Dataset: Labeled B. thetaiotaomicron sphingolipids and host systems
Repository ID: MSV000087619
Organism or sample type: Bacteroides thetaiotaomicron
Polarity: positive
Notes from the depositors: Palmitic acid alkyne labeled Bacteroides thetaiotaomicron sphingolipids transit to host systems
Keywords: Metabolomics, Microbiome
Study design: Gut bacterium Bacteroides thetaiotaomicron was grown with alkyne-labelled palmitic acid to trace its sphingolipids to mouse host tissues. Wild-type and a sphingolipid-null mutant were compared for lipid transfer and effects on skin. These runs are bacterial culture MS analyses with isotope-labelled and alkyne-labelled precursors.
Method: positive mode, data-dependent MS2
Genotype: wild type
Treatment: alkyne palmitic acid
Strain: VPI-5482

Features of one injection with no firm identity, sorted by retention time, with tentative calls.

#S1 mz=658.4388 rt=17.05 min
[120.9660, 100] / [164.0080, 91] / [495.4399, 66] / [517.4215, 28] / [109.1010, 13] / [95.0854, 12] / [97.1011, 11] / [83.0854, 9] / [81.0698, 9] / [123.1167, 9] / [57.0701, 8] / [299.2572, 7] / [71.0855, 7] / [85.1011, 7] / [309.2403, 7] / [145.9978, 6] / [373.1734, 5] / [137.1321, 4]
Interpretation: The ion is C33H66NNaO8P+. Likely class: Glycerophospholipids. Confidence 0.99.
Peaks:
- 57.0701 = C4H9+
- 71.0855 = C5H11+
- 81.0698 = C6H9+
- 83.0854 = C6H11+
- 85.1011 = C6H13+
- 95.0854 = C7H11+
- 97.1011 = C7H13+
- 109.1010 = C8H13+
- 123.1167 = C9H15+
- 137.1321 = C10H17+
- 145.9978 = C2H6NNaO3P+
- 164.0080 = C2H8NNaO4P+
- 299.2572 = C18H35O3+
- 309.2403 = C17H34NaO3+
- 495.4399 = C31H59O4+
- 517.4215 = C31H58NaO4+

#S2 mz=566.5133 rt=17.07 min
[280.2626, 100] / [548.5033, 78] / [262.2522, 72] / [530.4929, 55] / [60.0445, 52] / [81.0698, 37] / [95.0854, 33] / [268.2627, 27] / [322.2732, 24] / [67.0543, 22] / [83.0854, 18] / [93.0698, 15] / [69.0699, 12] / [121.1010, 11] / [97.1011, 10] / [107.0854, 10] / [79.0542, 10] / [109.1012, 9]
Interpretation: Probably Cer 35:2;O3, C35H67NO4, as [M+H]+. Confidence 0.84.
Peaks:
- 60.0445 = C2H6NO+
- 67.0543 = C5H7+
- 69.0699 = C5H9+
- 79.0542 = C6H7+
- 81.0698 = C6H9+
- 83.0854 = C6H11+
- 93.0698 = C7H9+
- 95.0854 = C7H11+
- 97.1011 = C7H13+
- 107.0854 = C8H11+
- 109.1012 = C8H13+
- 121.1010 = C9H13+
- 262.2522 = C18H32N+
- 268.2627 = C17H34NO+
- 280.2626 = C18H34NO+
- 322.2732 = C20H36NO2+
- 530.4929 = C35H64NO2+ (2 H2O lost)
- 548.5033 = C35H66NO3+ (H2O lost)

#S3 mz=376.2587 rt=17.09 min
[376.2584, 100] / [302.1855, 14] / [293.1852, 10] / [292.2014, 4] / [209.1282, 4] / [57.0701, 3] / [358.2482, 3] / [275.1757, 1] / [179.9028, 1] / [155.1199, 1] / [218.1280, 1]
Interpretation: [M+H]+ of C21H33N3O3, probably CC(C)(C)C(=O)Nc1cc(NC(=O)C(C)(C)C)cc(NC(=O)C(C)(C)C)c1. Likely class: Benzene and substituted derivatives. Confidence 0.76.
Candidates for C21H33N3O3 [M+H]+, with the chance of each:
- CC(C)(C)C(=O)Nc1cc(NC(=O)C(C)(C)C)cc(NC(=O)C(C)(C)C)c1 (0.76)
- not listed (0.24)
Peaks:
- 57.0701 = C4H9+
- 209.1282 = C11H17N2O2+
- 275.1757 = C16H23N2O2+
- 292.2014 = C16H26N3O2+ (C5H8O lost)
- 293.1852 = C16H25N2O3+ (C5H9N lost)
- 302.1855 = C17H24N3O2+ (C4H10O lost)
- 358.2482 = C21H32N3O2+ (H2O lost)
- 376.2584 = precursor

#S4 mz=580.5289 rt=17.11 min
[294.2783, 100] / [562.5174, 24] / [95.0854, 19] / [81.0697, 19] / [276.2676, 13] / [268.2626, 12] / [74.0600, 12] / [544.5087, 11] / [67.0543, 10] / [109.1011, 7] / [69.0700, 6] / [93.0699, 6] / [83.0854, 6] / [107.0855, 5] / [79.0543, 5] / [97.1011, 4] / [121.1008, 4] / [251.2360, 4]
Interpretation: Tentatively the lipid Cer 36:2;O3 (C36H69NO4, [M+H]+). Confidence 0.67.
Peaks:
- 67.0543 = C5H7+
- 69.0700 = C5H9+
- 74.0600 = C3H8NO+
- 79.0543 = C6H7+
- 81.0697 = C6H9+
- 83.0854 = C6H11+
- 93.0699 = C7H9+
- 95.0854 = C7H11+
- 97.1011 = C7H13+
- 107.0855 = C8H11+
- 109.1011 = C8H13+
- 121.1008 = C9H13+
- 268.2626 = C17H34NO+
- 276.2676 = C19H34N+
- 294.2783 = C19H36NO+
- 544.5087 = C36H66NO2+ (2 H2O lost)
- 562.5174 = C36H68NO3+ (H2O lost)

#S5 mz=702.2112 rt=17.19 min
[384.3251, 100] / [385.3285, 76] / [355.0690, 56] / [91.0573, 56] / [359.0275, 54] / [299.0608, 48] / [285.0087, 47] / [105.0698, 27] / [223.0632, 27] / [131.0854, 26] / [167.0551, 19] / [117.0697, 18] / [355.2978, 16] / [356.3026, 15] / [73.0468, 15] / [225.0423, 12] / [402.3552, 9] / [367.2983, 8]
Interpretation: Fragments with one fitting formula: 131.0854 C10H11+, 117.0697 C9H9+, 105.0698 C8H9+. No formula scored well. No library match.

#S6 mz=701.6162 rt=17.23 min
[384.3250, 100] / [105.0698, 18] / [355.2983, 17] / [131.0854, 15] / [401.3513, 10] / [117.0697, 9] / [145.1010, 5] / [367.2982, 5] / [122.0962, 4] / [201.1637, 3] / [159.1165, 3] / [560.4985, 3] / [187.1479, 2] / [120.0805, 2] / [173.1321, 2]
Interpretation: Best ion formula, uncertain: C44H81N2O4+. Likely class: Fatty Acyls. Confidence 0.67.
Candidates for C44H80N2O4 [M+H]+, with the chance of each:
- CCCCCCC(O)CCCCCCCCCCC(=O)NCc1cccc(CNC(=O)CCCCCCCCCCC(O)CCCCCC)c1 (0.53)
- not listed (0.47)
Peaks:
- 105.0698 = C8H9+
- 117.0697 = C9H9+
- 131.0854 = C10H11+
- 145.1010 = C11H13+
- 355.2983 = C25H39O+
- 367.2982 = C26H39O+
- 384.3250 = C26H42NO+
- 401.3513 = C26H45N2O+

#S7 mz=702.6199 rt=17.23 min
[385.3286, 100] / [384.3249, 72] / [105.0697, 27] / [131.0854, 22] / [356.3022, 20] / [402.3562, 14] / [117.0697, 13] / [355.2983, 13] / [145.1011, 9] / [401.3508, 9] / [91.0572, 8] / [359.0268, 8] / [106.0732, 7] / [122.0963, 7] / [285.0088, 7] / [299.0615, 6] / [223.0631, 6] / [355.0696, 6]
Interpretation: Fragments with one fitting formula: 145.1011 C11H13+, 131.0854 C10H11+, 122.0963 C8H12N+, 117.0697 C9H9+, 105.0697 C8H9+. No formula scored well. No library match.

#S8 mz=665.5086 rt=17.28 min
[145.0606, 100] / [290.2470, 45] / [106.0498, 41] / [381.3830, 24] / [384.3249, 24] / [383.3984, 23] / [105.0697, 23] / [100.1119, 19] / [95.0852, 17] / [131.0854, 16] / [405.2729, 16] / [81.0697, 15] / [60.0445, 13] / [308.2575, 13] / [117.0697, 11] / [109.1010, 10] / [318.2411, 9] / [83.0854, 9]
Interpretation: Fragments with one fitting formula: 145.0606 C5H9N2O3+, 131.0854 C10H11+, 117.0697 C9H9+, 109.1010 C8H13+, 106.0498 C3H8NO3+, 105.0697 C8H9+, 100.1119 C6H14N+, 95.0852 C7H11+, 83.0854 C6H11+, 81.0697 C6H9+, 60.0445 C2H6NO+. Ranked ion formulas (unconfirmed): C38H69N2O7+, score 0.32. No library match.

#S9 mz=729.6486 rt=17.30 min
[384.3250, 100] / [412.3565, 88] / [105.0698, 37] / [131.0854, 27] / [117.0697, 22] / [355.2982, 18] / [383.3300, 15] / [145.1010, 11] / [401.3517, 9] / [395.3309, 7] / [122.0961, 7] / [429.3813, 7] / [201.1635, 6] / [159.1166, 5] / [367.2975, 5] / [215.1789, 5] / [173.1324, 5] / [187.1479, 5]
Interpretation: Fragments with one fitting formula: 173.1324 C13H17+, 159.1166 C12H15+, 145.1010 C11H13+, 131.0854 C10H11+, 122.0961 C8H12N+, 117.0697 C9H9+, 105.0698 C8H9+. Ranked ion formulas (unconfirmed): C46H85N2O4+, score 0.20. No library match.

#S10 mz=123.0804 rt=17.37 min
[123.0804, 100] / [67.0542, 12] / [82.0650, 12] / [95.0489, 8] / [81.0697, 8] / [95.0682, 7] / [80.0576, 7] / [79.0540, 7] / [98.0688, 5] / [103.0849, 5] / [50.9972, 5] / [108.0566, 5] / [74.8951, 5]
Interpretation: Likely formula C8H10O ([M+H]+, ion C8H11O+).

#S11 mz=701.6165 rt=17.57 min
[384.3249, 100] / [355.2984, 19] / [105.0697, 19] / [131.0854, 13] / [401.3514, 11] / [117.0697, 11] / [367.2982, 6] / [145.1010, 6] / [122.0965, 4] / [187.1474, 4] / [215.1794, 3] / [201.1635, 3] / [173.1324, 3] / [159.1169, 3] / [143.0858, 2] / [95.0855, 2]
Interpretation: Best ion formula, uncertain: C44H81N2O4+. Likely class: Fatty Acyls. Confidence 0.67.
Candidates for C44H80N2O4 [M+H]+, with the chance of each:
- CCCCCCC(O)CCCCCCCCCCC(=O)NCc1cccc(CNC(=O)CCCCCCCCCCC(O)CCCCCC)c1 (0.53)
- not listed (0.47)
Peaks:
- 105.0697 = C8H9+
- 117.0697 = C9H9+
- 122.0965 = C8H12N+
- 131.0854 = C10H11+
- 145.1010 = C11H13+
- 355.2984 = C25H39O+
- 367.2982 = C26H39O+
- 384.3249 = C26H42NO+
- 401.3514 = C26H45N2O+

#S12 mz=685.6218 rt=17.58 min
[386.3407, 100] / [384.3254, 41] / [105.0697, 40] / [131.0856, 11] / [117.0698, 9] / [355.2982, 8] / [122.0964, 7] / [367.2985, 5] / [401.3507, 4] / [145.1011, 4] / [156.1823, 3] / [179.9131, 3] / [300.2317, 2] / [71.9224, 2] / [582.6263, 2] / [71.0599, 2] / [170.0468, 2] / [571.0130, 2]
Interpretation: Best ion formula, uncertain: C44H81N2O3+. Confidence 0.67.
Candidates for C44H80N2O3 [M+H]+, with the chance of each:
- CCCCCCCCCCCCCCCCCC(=O)NCc1cccc(CNC(=O)CCCCCCCCCCC(O)CCCCCC)c1 (0.15)
- CCCCCCCCCCCCCCCCCC(=O)NCc1ccc(CNC(=O)CCCCCCCCCCC(O)CCCCCC)cc1 (in silico) (0.04)
- not listed (0.81)
Peaks:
- 105.0697 = C8H9+
- 117.0698 = C9H9+
- 122.0964 = C8H12N+
- 131.0856 = C10H11+
- 355.2982 = C25H39O+
- 367.2985 = C26H39O+
- 384.3254 = C26H42NO+
- 386.3407 = C26H44NO+

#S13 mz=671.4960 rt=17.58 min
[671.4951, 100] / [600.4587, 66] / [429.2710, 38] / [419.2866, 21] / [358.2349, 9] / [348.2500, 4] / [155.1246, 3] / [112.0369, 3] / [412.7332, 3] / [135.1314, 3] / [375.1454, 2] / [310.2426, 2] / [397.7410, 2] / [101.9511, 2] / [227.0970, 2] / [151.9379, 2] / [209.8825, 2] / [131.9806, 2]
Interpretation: Best ion formula, uncertain: C38H68N2NaO6+. Another ion of the same compound would help confirm this. Confidence 0.74.
Peaks:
- 112.0369 = C3H7NNaO2+
- 348.2500 = C19H35NNaO3+
- 358.2349 = C20H33NNaO3+
- 419.2866 = C22H40N2NaO4+
- 429.2710 = C23H38N2NaO4+
- 600.4587 = C35H63NNaO5+ (C3H5NO lost)
- 671.4951 = precursor

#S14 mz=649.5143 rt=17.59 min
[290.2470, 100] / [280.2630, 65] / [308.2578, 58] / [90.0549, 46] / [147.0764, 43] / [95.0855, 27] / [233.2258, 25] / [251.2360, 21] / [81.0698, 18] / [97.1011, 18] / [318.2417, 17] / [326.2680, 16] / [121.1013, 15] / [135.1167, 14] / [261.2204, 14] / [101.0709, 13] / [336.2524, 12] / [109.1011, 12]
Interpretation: Best ion formula, uncertain: C38H69N2O6+. Confidence 0.75.
Peaks:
- 81.0698 = C6H9+
- 90.0549 = C3H8NO2+
- 95.0855 = C7H11+
- 97.1011 = C7H13+
- 101.0709 = C4H9N2O+
- 109.1011 = C8H13+
- 121.1013 = C9H13+
- 135.1167 = C10H15+
- 147.0764 = C5H11N2O3+
- 233.2258 = C17H29+
- 251.2360 = C17H31O+
- 261.2204 = C18H29O+
- 280.2630 = C18H34NO+
- 290.2470 = C19H32NO+
- 308.2578 = C19H34NO2+
- 318.2417 = C20H32NO2+
- 326.2680 = C19H36NO3+
- 336.2524 = C20H34NO3+

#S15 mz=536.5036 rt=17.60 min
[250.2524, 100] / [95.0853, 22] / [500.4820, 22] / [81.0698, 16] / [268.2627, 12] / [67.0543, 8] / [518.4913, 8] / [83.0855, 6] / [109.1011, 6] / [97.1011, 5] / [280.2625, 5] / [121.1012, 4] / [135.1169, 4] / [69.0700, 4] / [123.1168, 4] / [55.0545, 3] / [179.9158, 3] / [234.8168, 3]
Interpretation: Likely formula C34H65NO3 ([M+H]+, ion C34H66NO3+). Likely class: Sphingolipids. Confidence 0.71.
Peaks:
- 67.0543 = C5H7+
- 69.0700 = C5H9+
- 81.0698 = C6H9+
- 83.0855 = C6H11+
- 95.0853 = C7H11+
- 97.1011 = C7H13+
- 109.1011 = C8H13+
- 121.1012 = C9H13+
- 135.1169 = C10H15+
- 250.2524 = C17H32N+
- 268.2627 = C17H34NO+
- 280.2625 = C18H34NO+
- 500.4820 = C34H62NO+ (2 H2O lost)
- 518.4913 = C34H64NO2+ (H2O lost)

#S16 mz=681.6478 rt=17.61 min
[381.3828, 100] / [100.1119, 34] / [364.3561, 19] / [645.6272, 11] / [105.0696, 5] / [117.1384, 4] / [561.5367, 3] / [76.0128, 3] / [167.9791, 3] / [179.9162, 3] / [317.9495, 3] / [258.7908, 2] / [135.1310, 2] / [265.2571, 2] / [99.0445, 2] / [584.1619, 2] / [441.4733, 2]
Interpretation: Tentatively CCCCCCC(O)CCCCCCCCCCC(=O)NCCCCCCNC(=O)CCCCCCCCCCC(O)CCCCCC or a related isomer (C42H84N2O4, [M+H]+). Likely class: Fatty Acyls. Confidence 0.57.
Candidates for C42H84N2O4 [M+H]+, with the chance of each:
- CCCCCCC(O)CCCCCCCCCCC(=O)NCCCCCCNC(=O)CCCCCCCCCCC(O)CCCCCC (0.57)
- not listed (0.43)
Peaks:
- 100.1119 = C6H14N+
- 105.0696 = C8H9+
- 117.1384 = C6H17N2+
- 364.3561 = C24H46NO+
- 381.3828 = C24H49N2O+
- 645.6272 = C42H81N2O2+ (2 H2O lost)

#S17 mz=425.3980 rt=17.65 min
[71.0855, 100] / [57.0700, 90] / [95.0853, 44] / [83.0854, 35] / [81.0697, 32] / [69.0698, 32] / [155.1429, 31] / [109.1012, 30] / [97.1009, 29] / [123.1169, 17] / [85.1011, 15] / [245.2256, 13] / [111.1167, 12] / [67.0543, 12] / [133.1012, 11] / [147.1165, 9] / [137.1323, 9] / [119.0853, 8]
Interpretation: Likely formula C27H52O3 ([M+H]+, ion C27H53O3+). Confidence 0.77.
Peaks:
- 57.0700 = C4H9+
- 67.0543 = C5H7+
- 69.0698 = C5H9+
- 71.0855 = C5H11+
- 81.0697 = C6H9+
- 83.0854 = C6H11+
- 85.1011 = C6H13+
- 95.0853 = C7H11+
- 97.1009 = C7H13+
- 109.1012 = C8H13+
- 111.1167 = C8H15+
- 119.0853 = C9H11+
- 123.1169 = C9H15+
- 133.1012 = C10H13+
- 137.1323 = C10H17+
- 147.1165 = C11H15+
- 155.1429 = C10H19O+

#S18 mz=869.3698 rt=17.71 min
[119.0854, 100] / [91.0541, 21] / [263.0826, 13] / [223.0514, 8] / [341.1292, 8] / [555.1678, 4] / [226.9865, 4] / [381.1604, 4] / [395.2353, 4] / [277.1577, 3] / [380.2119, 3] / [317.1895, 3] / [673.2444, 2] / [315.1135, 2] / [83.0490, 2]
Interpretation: Likely formula C53H58O7P2 ([M+H]+, ion C53H59O7P2+). Confidence 0.78.
Candidates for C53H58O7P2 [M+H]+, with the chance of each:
- CC(C)(c1ccccc1)c1ccc(OP2OCC3(CO2)COP(=O)(Oc2ccc(C(C)(C)c4ccccc4)cc2C(C)(C)c2ccccc2)OC3)c(C(C)(C)c2ccccc2)c1 (in silico) (0.15)
- not listed (0.85)
Peaks:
- 91.0541 = C7H7+
- 119.0854 = C9H11+
- 223.0514 = C11H12O3P+
- 263.0826 = C14H16O3P+
- 341.1292 = C20H22O3P+
- 555.1678 = C29H33O7P2+

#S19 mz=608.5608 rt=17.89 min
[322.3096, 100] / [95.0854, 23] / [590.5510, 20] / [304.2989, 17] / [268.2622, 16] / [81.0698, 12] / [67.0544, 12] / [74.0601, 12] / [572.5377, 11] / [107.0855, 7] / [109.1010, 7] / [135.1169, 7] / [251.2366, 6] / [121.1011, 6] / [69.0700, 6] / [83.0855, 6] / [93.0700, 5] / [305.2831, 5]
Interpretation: Tentatively the lipid Cer 38:2;O3 (C38H73NO4, [M+H]+). Confidence 0.61.
Peaks:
- 67.0544 = C5H7+
- 69.0700 = C5H9+
- 74.0601 = C3H8NO+
- 81.0698 = C6H9+
- 83.0855 = C6H11+
- 93.0700 = C7H9+
- 95.0854 = C7H11+
- 107.0855 = C8H11+
- 109.1010 = C8H13+
- 121.1011 = C9H13+
- 135.1169 = C10H15+
- 251.2366 = C17H31O+
- 268.2622 = C17H34NO+
- 304.2989 = C21H38N+
- 305.2831 = C21H37O+
- 322.3096 = C21H40NO+
- 590.5510 = C38H72NO3+ (H2O lost)

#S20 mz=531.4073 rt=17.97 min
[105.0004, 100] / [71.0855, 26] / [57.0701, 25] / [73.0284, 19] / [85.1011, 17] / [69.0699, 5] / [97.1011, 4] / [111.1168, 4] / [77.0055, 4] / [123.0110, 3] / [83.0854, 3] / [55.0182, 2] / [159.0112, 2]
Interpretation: Likely CCCCCCCCCCCCOC(=O)CCSCCC(=O)OCCCCCCC(O)CCCCC or a close isomer (C30H58O5S, [M+H]+). Likely class: Carboxylic acids and derivatives. Confidence 0.86.
Candidates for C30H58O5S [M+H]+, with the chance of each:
- Didodecyl 3,3'-sulphinylbispropionate, CCCCCCCCCCCCOC(=O)CC[S+]([O-])CCC(=O)OCCCCCCCCCCCC (0.30)
- CCCCCCCCCCCCOC(=O)CCSCCC(=O)OCCCCCCC(O)CCCCC (0.05)
- CCCCCCCCCCCCOC(=O)CCSCC(O)C(=O)OCCCCCCCCCCCC (0.04)
- CC(C)CCCCCCCCCOC(=O)CC[S+]([O-])CCC(=O)OCCCCCCCCCC(C)C (in silico) (0.03)
- CCCCCCCCCCCCOC(=O)CCSCCC(=O)OCCCCCCCCCCCCO (in silico) (0.03)
- not listed (0.55)
Peaks:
- 57.0701 = C4H9+
- 69.0699 = C5H9+
- 71.0855 = C5H11+
- 73.0284 = C3H5O2+
- 85.1011 = C6H13+
- 105.0004 = C3H5O2S+

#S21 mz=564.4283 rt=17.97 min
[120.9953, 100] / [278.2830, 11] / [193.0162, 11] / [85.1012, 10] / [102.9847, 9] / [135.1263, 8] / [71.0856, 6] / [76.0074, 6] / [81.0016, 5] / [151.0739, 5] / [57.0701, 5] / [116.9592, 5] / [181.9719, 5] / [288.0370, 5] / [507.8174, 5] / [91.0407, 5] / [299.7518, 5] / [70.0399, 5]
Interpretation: Best ion formula, uncertain: C30H62NO6S+. Confidence 0.71.
Candidates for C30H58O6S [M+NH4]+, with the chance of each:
- Propanoic acid, 3,3'-sulfonylbis-, didodecyl ester, CCCCCCCCCCCCOC(=O)CCS(=O)(=O)CCC(=O)OCCCCCCCCCCCC (0.11)
- CCCCCCCCCCC(C)OC(=O)CCS(=O)(=O)CCC(=O)OC(C)CCCCCCCCCC (in silico) (0.09)
- not listed (0.80)
Peaks:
- 57.0701 = C4H9+
- 71.0856 = C5H11+
- 85.1012 = C6H13+
- 102.9847 = C3H3O2S+
- 120.9953 = C3H5O3S+
- 193.0162 = C6H9O5S+
- 278.2830 = C19H36N+

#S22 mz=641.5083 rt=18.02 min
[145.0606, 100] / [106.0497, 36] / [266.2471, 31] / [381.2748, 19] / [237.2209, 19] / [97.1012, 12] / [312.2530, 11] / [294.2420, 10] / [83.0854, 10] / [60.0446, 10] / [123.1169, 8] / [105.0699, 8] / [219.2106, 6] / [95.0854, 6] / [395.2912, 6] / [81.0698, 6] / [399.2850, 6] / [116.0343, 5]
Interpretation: Likely formula C36H68N2O7 ([M+H]+, ion C36H69N2O7+). Confidence 0.96.
Candidates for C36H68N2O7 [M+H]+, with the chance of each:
- CC(C)CCCCCCCCCCCC(=O)OC(CCCCCCCCCCC(C)C)CC(=O)NCC(=O)NC(CO)C(=O)O (0.10)
- Topostin D (D640), CCCCCCCCCCCCCC(CC(=O)NCC(=O)NC(CO)C(=O)O)OC(=O)CCCCCCCCCCCC(C)C (0.08)
- not listed (0.82)
Peaks:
- 60.0446 = C2H6NO+
- 81.0698 = C6H9+
- 83.0854 = C6H11+
- 95.0854 = C7H11+
- 97.1012 = C7H13+
- 105.0699 = C8H9+
- 106.0497 = C3H8NO3+
- 116.0343 = C4H6NO3+
- 123.1169 = C9H15+
- 145.0606 = C5H9N2O3+
- 219.2106 = C16H27+
- 237.2209 = C16H29O+
- 266.2471 = C17H32NO+
- 294.2420 = C18H32NO2+
- 312.2530 = C18H34NO3+
- 381.2748 = C21H37N2O4+
- 399.2850 = C21H39N2O5+

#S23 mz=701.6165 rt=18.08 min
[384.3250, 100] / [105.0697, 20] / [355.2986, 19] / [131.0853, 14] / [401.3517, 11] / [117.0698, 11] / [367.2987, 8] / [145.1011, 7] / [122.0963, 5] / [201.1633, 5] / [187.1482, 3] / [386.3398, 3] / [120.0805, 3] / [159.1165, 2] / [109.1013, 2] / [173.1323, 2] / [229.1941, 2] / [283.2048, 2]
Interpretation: Best ion formula, uncertain: C44H81N2O4+. Likely class: Fatty Acyls. Confidence 0.67.
Candidates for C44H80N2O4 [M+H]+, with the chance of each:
- CCCCCCC(O)CCCCCCCCCCC(=O)NCc1cccc(CNC(=O)CCCCCCCCCCC(O)CCCCCC)c1 (0.53)
- not listed (0.47)
Peaks:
- 105.0697 = C8H9+
- 117.0698 = C9H9+
- 122.0963 = C8H12N+
- 131.0853 = C10H11+
- 145.1011 = C11H13+
- 201.1633 = C15H21+
- 355.2986 = C25H39O+
- 367.2987 = C26H39O+
- 384.3250 = C26H42NO+
- 401.3517 = C26H45N2O+

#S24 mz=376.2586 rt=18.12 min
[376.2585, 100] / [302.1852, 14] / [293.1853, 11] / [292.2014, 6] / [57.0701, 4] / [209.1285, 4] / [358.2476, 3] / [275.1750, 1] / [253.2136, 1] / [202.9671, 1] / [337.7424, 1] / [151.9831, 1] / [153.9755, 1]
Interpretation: [M+H]+ of C21H33N3O3, probably CC(C)(C)C(=O)Nc1cc(NC(=O)C(C)(C)C)cc(NC(=O)C(C)(C)C)c1. Likely class: Benzene and substituted derivatives. Confidence 0.76.
Candidates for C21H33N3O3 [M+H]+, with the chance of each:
- CC(C)(C)C(=O)Nc1cc(NC(=O)C(C)(C)C)cc(NC(=O)C(C)(C)C)c1 (0.76)
- not listed (0.24)
Peaks:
- 57.0701 = C4H9+
- 209.1285 = C11H17N2O2+
- 275.1750 = C16H23N2O2+
- 292.2014 = C16H26N3O2+ (C5H8O lost)
- 293.1853 = C16H25N2O3+ (C5H9N lost)
- 302.1852 = C17H24N3O2+ (C4H10O lost)
- 358.2476 = C21H32N3O2+ (H2O lost)
- 376.2585 = precursor

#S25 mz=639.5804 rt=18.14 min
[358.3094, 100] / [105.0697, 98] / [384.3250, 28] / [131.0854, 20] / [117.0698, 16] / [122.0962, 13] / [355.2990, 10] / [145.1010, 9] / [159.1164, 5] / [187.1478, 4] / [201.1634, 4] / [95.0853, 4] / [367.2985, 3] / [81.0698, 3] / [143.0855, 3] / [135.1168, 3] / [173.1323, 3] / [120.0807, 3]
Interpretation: Fragments with one fitting formula: 145.1010 C11H13+, 131.0854 C10H11+, 122.0962 C8H12N+, 117.0698 C9H9+, 105.0697 C8H9+. Ranked ion formulas (unconfirmed): C42H75N2O2+, score 0.25. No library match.
